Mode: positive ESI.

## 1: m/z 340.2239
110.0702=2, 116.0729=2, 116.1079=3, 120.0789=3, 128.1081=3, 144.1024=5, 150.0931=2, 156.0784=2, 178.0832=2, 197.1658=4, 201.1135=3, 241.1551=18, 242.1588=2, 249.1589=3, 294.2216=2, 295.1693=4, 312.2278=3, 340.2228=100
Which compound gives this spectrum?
Ion formula probably C17H30N3O4+. (p = 0.76). Observed at 50 s.
Annotated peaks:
  116.1079 C6H14NO+
  128.1081 C7H14NO+
  144.1024 C7H14NO2+
  178.0832 C5H12N3O4+
  197.1658 C11H21N2O+
  201.1135 C10H17O4+
  241.1551 C12H21N2O3+ (loss of C5H9NO)
  312.2278 C16H30N3O3+ (loss of CO)
  340.2228 C17H30N3O4+ (precursor)

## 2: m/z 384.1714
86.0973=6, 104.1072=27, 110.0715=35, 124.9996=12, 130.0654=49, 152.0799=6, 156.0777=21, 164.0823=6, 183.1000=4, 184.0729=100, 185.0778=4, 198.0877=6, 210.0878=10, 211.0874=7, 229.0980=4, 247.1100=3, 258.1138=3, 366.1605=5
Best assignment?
By mass alone: 130.0654 C9H8N+, 104.1072 C5H14NO+, 86.0973 C5H12N+. Observed at 46 s.

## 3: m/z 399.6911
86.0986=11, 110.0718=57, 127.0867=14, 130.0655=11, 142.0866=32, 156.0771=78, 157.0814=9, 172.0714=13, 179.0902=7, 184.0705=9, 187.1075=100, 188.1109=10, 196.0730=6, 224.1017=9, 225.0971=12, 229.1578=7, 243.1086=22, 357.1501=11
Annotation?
By mass alone: 172.0714 C6H10N3O3+, 130.0655 C9H8N+. Observed at 50 s.

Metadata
Source given for the study: food metagenome
Instrument: maXis
Material: food and beverage
Extract: ethanol
Method: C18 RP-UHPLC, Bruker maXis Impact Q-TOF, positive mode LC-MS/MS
Dataset: Global Foodomics dataset 3500
